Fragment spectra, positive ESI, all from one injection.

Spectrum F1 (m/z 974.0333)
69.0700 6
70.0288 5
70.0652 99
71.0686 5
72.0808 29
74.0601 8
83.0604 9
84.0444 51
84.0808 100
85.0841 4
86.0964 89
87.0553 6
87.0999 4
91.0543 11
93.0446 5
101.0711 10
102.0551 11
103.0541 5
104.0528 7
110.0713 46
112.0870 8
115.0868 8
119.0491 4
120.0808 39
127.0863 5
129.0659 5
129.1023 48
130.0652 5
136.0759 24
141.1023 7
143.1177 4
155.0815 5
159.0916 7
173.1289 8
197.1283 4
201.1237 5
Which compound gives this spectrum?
Fragments with one fitting formula: 173.1289 C8H17N2O2+, 159.0916 C10H11N2+, 141.1023 C7H13N2O+, 136.0759 C8H10NO+, 129.1023 C6H13N2O+, 127.0863 C6H11N2O+, 120.0808 C8H10N+, 115.0868 C5H11N2O+, 112.0870 C5H10N3+, 110.0713 C5H8N3+, 102.0551 C4H8NO2+, 101.0711 C4H9N2O+, 93.0446 C5H5N2+, 91.0543 C7H7+, 87.0553 C3H7N2O+, 86.0964 C5H12N+, 84.0808 C5H10N+, 84.0444 C4H6NO+, 83.0604 C4H7N2+, 74.0601 C3H8NO+, 72.0808 C4H10N+, 70.0652 C4H8N+, 69.0700 C5H9+. Possible markers: 136.0759 (tyrosine immonium), 120.0808 (phenylalanine immonium), 110.0713 (histidine immonium). Observed at 5.9 min.

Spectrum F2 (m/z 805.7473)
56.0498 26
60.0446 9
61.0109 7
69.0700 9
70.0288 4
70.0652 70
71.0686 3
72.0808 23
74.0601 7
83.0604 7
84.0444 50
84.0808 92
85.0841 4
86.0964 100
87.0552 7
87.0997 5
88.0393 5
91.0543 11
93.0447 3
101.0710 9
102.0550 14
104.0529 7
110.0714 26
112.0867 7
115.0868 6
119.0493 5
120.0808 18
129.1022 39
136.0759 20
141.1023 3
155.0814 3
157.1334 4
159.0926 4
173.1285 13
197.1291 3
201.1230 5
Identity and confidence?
Fragments with one fitting formula: 173.1285 C8H17N2O2+, 136.0759 C8H10NO+, 129.1022 C6H13N2O+, 120.0808 C8H10N+, 115.0868 C5H11N2O+, 112.0867 C5H10N3+, 110.0714 C5H8N3+, 102.0550 C4H8NO2+, 101.0710 C4H9N2O+, 91.0543 C7H7+, 87.0552 C3H7N2O+, 86.0964 C5H12N+, 84.0808 C5H10N+, 84.0444 C4H6NO+, 83.0604 C4H7N2+, 74.0601 C3H8NO+, 72.0808 C4H10N+, 70.0652 C4H8N+, 69.0700 C5H9+, 60.0446 C2H6NO+, 56.0498 C3H6N+. Possible markers: 136.0759 (tyrosine immonium), 120.0808 (phenylalanine immonium), 110.0714 (histidine immonium). Observed at 6.0 min.

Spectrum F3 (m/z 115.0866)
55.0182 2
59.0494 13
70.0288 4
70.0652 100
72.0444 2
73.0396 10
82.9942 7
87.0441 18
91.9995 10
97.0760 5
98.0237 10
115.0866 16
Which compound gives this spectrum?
C5H11N2O+; most likely C5H10N2O as [M+H]+. No structure assigned. Likely class: Carboxylic acids and derivatives. Observed at 6.0 min.
Possible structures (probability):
3-aminopiperidin-2-one, NC1CCCNC1=O as [M+H]+, p=0.16
prolinamide, NC(=O)C1CCCN1 as [M+H]+, p=0.07
3-amino-5-methylpyrrolidin-2-one, CC1CC(N)C(=O)N1 as [M+H]+, p=0.07
Ornithine, NCCCC(N)C(=O)O as [M+H-H2O]+, p=0.06
none of these, p=0.64
Peak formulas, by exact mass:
115.0866: C5H11N2O+ precursor
97.0760: C5H9N2+ (H2O lost)
73.0396: C2H5N2O+ (C3H6 lost)
70.0652: C4H8N+ (CH3NO lost)
70.0288: C3H4NO+ (C2H7N lost)
59.0494: C3H7O+ (C2H4N2 lost)

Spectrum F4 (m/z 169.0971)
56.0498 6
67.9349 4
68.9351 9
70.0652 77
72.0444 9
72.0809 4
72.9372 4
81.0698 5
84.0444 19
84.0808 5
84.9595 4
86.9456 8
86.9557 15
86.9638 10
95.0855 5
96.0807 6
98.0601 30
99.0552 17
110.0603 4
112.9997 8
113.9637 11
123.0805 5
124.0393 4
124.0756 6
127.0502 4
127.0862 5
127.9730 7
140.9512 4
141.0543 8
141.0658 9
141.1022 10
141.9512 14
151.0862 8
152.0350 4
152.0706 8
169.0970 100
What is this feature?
Tentatively Cyclo(-Ala-Pro), CC1N=C(O)C2CCCN2C1=O (C8H12N2O2, [M+H]+). Observed at 6.0 min.
Possible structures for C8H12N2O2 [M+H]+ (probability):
Cyclo(-Ala-Pro), CC1N=C(O)C2CCCN2C1=O, p=0.67
3-methyl-6-prop-2-enylpiperazine-2,5-dione, C=CCC1NC(=O)C(C)NC1=O, p=0.03
none of these, p=0.30
Peak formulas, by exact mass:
169.0970: C8H13N2O2+ precursor
152.0706: C8H10NO2+ (NH3 lost)
151.0862: C8H11N2O+ (H2O lost)
141.1022: C7H13N2O+ (CO lost)
141.0658: C6H9N2O2+ (C2H4 lost)
127.0862: C6H11N2O+ (C2H2O lost)
127.0502: C5H7N2O2+ (C3H6 lost)
124.0756: C7H10NO+ (CH3NO lost)
124.0393: C6H6NO2+ (C2H7N lost)
110.0603: C6H8NO+ (C2H5NO lost)
99.0552: C4H7N2O+ (C4H6O lost)
98.0601: C5H8NO+ (C3H5NO lost)
96.0807: C6H10N+ (C2H3NO2 lost)
95.0855: C7H11+ (CH2N2O2 lost)
84.0808: C5H10N+ (C3H3NO2 lost)
84.0444: C4H6NO+ (C4H7NO lost)
81.0698: C6H9+ (C2H4N2O2 lost)
72.0809: C4H10N+ (C4H3NO2 lost)
72.0444: C3H6NO+ (C5H7NO lost)
70.0652: C4H8N+ (C4H5NO2 lost)
56.0498: C3H6N+

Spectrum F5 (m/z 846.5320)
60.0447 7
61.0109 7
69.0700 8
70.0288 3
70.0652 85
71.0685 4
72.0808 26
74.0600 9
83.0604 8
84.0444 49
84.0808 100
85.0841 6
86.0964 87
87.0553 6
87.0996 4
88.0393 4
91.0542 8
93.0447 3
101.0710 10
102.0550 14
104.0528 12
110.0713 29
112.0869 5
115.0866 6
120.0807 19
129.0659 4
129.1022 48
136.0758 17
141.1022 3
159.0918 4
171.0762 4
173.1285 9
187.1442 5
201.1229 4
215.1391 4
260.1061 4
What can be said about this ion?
Fragments with one fitting formula: 173.1285 C8H17N2O2+, 136.0758 C8H10NO+, 129.1022 C6H13N2O+, 120.0807 C8H10N+, 115.0866 C5H11N2O+, 112.0869 C5H10N3+, 110.0713 C5H8N3+, 102.0550 C4H8NO2+, 101.0710 C4H9N2O+, 91.0542 C7H7+, 87.0553 C3H7N2O+, 86.0964 C5H12N+, 84.0808 C5H10N+, 84.0444 C4H6NO+, 83.0604 C4H7N2+, 74.0600 C3H8NO+, 72.0808 C4H10N+, 70.0652 C4H8N+, 69.0700 C5H9+, 60.0447 C2H6NO+. Possible markers: 136.0758 (tyrosine immonium), 120.0807 (phenylalanine immonium), 110.0713 (histidine immonium). Observed at 6.1 min.

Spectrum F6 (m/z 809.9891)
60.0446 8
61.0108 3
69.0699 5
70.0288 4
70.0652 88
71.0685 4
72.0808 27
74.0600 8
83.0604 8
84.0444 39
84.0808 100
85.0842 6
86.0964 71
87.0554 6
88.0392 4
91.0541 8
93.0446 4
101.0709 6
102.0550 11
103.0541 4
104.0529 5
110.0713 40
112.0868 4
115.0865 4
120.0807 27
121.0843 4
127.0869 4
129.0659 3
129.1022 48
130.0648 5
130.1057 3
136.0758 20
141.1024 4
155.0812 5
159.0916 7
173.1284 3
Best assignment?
Fragments with one fitting formula: 159.0916 C10H11N2+, 136.0758 C8H10NO+, 130.0648 C9H8N+, 129.1022 C6H13N2O+, 120.0807 C8H10N+, 110.0713 C5H8N3+, 102.0550 C4H8NO2+, 101.0709 C4H9N2O+, 91.0541 C7H7+, 87.0554 C3H7N2O+, 86.0964 C5H12N+, 84.0808 C5H10N+, 84.0444 C4H6NO+, 83.0604 C4H7N2+, 74.0600 C3H8NO+, 72.0808 C4H10N+, 70.0652 C4H8N+, 60.0446 C2H6NO+. Possible markers: 136.0758 (tyrosine immonium), 120.0807 (phenylalanine immonium), 110.0713 (histidine immonium). Observed at 6.1 min.

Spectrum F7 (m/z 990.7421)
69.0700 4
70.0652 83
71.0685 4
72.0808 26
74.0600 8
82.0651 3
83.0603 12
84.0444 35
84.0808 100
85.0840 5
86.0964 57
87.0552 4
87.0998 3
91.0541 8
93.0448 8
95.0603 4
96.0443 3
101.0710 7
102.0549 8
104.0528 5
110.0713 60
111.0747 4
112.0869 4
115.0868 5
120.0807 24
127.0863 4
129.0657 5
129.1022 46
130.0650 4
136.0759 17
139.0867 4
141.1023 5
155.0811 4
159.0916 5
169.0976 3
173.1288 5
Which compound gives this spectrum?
Fragments with one fitting formula: 136.0759 C8H10NO+, 129.1022 C6H13N2O+, 120.0807 C8H10N+, 115.0868 C5H11N2O+, 110.0713 C5H8N3+, 102.0549 C4H8NO2+, 101.0710 C4H9N2O+, 93.0448 C5H5N2+, 91.0541 C7H7+, 86.0964 C5H12N+, 84.0808 C5H10N+, 84.0444 C4H6NO+, 83.0603 C4H7N2+, 74.0600 C3H8NO+, 72.0808 C4H10N+, 70.0652 C4H8N+. Possible markers: 136.0759 (tyrosine immonium), 120.0807 (phenylalanine immonium), 110.0713 (histidine immonium). Observed at 6.1 min.

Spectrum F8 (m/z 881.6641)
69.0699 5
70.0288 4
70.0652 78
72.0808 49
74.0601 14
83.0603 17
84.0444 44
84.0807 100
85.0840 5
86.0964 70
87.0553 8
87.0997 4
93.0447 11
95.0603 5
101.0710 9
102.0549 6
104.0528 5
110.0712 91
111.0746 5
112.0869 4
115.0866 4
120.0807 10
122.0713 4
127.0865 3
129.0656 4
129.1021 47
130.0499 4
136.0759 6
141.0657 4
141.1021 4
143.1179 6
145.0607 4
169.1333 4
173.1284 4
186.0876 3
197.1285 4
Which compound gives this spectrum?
Fragments with one fitting formula: 143.1179 C7H15N2O+, 136.0759 C8H10NO+, 129.1021 C6H13N2O+, 120.0807 C8H10N+, 110.0712 C5H8N3+, 102.0549 C4H8NO2+, 101.0710 C4H9N2O+, 93.0447 C5H5N2+, 87.0553 C3H7N2O+, 86.0964 C5H12N+, 84.0807 C5H10N+, 84.0444 C4H6NO+, 83.0603 C4H7N2+, 74.0601 C3H8NO+, 72.0808 C4H10N+, 70.0652 C4H8N+, 69.0699 C5H9+. Possible markers: 110.0712 (histidine immonium), 86.0964 (leucine or isoleucine immonium), 84.0807 (lysine or pipecolate immonium). Observed at 6.1 min.

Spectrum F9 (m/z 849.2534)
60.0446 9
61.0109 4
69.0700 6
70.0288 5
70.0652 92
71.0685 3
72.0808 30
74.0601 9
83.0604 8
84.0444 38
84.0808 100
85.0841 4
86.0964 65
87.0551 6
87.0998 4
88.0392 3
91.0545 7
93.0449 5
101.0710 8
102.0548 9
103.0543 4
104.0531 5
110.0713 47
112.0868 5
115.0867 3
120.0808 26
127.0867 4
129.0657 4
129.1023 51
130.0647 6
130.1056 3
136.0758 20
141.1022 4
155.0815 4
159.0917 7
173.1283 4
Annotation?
Fragments with one fitting formula: 159.0917 C10H11N2+, 136.0758 C8H10NO+, 130.0647 C9H8N+, 129.1023 C6H13N2O+, 120.0808 C8H10N+, 110.0713 C5H8N3+, 102.0548 C4H8NO2+, 101.0710 C4H9N2O+, 93.0449 C5H5N2+, 91.0545 C7H7+, 87.0551 C3H7N2O+, 86.0964 C5H12N+, 84.0808 C5H10N+, 84.0444 C4H6NO+, 83.0604 C4H7N2+, 74.0601 C3H8NO+, 72.0808 C4H10N+, 70.0652 C4H8N+, 69.0700 C5H9+, 60.0446 C2H6NO+. Possible markers: 136.0758 (tyrosine immonium), 120.0808 (phenylalanine immonium), 110.0713 (histidine immonium). Observed at 6.1 min.

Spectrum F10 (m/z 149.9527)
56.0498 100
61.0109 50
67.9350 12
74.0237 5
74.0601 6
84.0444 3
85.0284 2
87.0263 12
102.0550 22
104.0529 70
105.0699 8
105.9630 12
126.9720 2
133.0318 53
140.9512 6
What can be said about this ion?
Precursor loses CO2 to 105.9630. Observed at 6.2 min.

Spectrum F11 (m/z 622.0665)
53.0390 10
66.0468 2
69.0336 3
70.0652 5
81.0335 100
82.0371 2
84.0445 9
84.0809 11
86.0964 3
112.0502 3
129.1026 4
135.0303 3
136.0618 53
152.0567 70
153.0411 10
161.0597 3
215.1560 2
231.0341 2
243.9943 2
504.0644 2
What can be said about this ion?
Fragments with one fitting formula: 136.0618 C5H6N5+, 84.0809 C5H10N+, 84.0445 C4H6NO+, 81.0335 C5H5O+, 53.0390 C4H5+. Possible markers: 136.0618 (protonated adenine). Observed at 6.3 min.

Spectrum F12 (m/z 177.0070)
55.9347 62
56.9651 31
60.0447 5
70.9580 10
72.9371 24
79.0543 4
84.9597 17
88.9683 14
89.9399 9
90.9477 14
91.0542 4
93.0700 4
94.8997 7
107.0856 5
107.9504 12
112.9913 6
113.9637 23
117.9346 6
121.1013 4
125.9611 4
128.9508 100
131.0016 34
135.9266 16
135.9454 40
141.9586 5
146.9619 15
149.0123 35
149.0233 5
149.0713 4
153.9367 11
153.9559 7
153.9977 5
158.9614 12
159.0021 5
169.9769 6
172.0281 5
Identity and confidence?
Likely inorganic or metal-containing ion. Observed at 6.4 min.

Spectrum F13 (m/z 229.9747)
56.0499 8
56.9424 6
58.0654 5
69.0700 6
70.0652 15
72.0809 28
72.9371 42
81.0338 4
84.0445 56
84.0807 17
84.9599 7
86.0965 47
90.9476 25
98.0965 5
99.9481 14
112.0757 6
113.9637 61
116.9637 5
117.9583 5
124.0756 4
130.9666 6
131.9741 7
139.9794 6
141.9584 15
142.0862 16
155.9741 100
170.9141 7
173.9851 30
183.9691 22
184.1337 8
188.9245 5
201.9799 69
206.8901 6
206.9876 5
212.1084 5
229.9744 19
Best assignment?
Reads as iron adduct ion (FeC6H8NO5+). Observed at 6.5 min.

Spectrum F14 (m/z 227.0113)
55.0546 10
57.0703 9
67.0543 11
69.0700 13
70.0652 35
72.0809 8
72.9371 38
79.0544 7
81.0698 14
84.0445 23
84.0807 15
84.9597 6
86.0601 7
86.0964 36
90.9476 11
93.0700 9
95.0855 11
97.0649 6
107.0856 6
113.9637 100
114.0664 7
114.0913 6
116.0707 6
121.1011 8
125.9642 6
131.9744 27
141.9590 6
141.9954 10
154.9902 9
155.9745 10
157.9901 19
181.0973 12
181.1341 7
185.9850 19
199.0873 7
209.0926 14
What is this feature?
Reads as iron adduct ion (FeC7H11N2O3+). Observed at 6.5 min.

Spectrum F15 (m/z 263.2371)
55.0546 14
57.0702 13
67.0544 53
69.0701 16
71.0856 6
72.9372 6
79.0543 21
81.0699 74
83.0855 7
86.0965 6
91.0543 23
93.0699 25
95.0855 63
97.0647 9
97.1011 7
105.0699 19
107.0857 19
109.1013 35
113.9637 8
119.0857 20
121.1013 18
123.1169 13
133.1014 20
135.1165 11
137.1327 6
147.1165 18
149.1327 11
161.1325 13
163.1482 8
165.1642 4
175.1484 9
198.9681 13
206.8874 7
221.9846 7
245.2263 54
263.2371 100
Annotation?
Composition C18H31O+; not identified further. Likely class: Fatty Acyls. Observed at 6.6 min.
Peak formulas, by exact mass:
263.2371: C18H31O+ precursor
245.2263: C18H29+ (H2O lost)
175.1484: C13H19+ (C5H12O lost)
165.1642: C12H21+ (C6H10O lost)
163.1482: C12H19+
161.1325: C12H17+
149.1327: C11H17+
147.1165: C11H15+
137.1327: C10H17+
135.1165: C10H15+
133.1014: C10H13+
123.1169: C9H15+
121.1013: C9H13+
119.0857: C9H11+
109.1013: C8H13+
107.0857: C8H11+
105.0699: C8H9+
97.1011: C7H13+
97.0647: C6H9O+
95.0855: C7H11+
93.0699: C7H9+
91.0543: C7H7+
83.0855: C6H11+
81.0699: C6H9+
79.0543: C6H7+
71.0856: C5H11+
69.0701: C5H9+
67.0544: C5H7+
57.0702: C4H9+
55.0546: C4H7+

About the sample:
Species: Mus musculus
Mass spectrometer: Q Exactive
Material: small intestine tissue
Method: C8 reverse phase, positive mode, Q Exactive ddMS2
Health: Chagas disease
Treatment: Trypanosoma cruzi infection
Distance from anus: 35 cm
Setting: jejunum
Time: 12 days post infection
Study: Mice GIMap Small-Intestine Positive
